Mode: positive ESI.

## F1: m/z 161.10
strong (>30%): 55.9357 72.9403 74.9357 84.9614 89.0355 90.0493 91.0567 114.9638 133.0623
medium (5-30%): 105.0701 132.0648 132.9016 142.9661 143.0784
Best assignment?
Likely inorganic or metal-containing ion. This scan alone may not settle the call. Retention time: 5.8 min.

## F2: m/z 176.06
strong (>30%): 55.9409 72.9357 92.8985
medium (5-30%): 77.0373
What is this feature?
Likely inorganic or metal-containing ion. This scan alone may not settle the call. Retention time: 5.8 min.

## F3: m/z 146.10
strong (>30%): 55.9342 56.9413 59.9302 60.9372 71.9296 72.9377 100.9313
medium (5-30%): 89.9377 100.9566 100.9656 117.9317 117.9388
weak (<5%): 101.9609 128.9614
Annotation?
Likely inorganic or metal-containing ion. Retention time: 5.8 min.

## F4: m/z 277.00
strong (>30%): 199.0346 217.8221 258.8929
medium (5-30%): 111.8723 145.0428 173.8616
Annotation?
Likely inorganic or metal-containing ion. This scan alone may not settle the call. Retention time: 5.8 min.

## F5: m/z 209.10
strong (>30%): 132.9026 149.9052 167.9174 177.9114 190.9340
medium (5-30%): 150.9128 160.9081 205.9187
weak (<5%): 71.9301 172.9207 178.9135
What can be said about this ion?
Likely inorganic or metal-containing ion. Retention time: 5.8 min.

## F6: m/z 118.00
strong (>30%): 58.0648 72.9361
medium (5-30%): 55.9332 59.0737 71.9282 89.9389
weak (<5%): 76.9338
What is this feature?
Likely inorganic or metal-containing ion. Retention time: 5.8 min.

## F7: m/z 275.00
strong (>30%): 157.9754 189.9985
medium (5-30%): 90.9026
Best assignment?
Likely inorganic or metal-containing ion. This scan alone may not settle the call. Retention time: 5.8 min.

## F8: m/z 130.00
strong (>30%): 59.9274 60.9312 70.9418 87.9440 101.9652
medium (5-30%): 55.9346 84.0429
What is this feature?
Likely inorganic or metal-containing ion. This scan alone may not settle the call. Retention time: 5.8 min.

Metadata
Acquired on: ABI Sciex 5600 TripleTOF
Study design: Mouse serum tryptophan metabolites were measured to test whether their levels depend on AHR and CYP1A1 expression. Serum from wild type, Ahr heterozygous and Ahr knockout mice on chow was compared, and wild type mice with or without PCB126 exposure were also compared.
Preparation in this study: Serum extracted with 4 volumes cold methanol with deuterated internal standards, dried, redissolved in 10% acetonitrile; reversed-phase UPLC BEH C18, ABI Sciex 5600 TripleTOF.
Run type: standard
Sample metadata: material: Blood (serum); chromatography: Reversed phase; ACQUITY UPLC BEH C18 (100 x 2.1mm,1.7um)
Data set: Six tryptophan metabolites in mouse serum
